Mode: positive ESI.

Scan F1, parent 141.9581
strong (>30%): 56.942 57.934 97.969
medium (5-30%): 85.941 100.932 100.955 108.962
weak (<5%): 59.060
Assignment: Likely inorganic or metal-containing ion. (p = 0.80). Elutes at 9.9 min.

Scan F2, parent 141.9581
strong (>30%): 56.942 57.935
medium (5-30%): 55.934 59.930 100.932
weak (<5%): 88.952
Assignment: Likely inorganic or metal-containing ion. (p = 0.80). Elutes at 9.9 min.

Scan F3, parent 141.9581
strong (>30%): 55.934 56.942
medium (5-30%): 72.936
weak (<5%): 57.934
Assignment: Likely inorganic or metal-containing ion. (p = 0.80). Elutes at 10.0 min.

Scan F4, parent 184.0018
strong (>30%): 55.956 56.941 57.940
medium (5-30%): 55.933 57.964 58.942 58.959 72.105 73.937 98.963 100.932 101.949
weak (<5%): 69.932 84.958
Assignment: Likely inorganic or metal-containing ion. (p = 0.80). Elutes at 10.0 min.

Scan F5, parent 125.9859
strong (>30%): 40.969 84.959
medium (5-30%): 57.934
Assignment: Likely inorganic or metal-containing ion. A better scan would help confirm this. (p = 0.77). Elutes at 9.9 min.

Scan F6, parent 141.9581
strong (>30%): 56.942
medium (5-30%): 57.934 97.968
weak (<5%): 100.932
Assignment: Likely inorganic or metal-containing ion. (p = 0.80). Elutes at 9.9 min.

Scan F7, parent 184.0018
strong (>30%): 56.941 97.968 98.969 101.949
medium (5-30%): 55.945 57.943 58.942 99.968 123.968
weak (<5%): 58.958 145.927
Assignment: Likely inorganic or metal-containing ion. (p = 0.80). Elutes at 10.0 min.

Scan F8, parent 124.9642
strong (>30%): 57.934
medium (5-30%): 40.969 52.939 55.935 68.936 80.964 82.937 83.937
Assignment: Likely inorganic or metal-containing ion. (p = 0.80). Elutes at 9.9 min.

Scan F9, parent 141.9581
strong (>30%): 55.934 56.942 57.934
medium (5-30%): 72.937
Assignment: Likely inorganic or metal-containing ion. (p = 0.80). Elutes at 9.9 min.

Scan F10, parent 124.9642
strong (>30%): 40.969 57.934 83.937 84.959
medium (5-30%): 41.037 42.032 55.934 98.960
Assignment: Likely inorganic or metal-containing ion. (p = 0.80). Elutes at 9.9 min.

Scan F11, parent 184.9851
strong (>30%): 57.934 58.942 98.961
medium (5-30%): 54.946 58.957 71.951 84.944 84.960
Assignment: Likely inorganic or metal-containing ion. (p = 0.80). Elutes at 10.0 min.

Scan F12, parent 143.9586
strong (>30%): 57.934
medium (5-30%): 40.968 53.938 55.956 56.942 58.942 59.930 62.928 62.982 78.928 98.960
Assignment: Likely inorganic or metal-containing ion. (p = 0.80). Elutes at 9.9 min.

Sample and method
Sample origin: Thapsia garganica
Preparation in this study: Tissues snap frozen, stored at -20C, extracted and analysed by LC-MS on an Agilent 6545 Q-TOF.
Project: Thapsia Chemical Defense
Keywords: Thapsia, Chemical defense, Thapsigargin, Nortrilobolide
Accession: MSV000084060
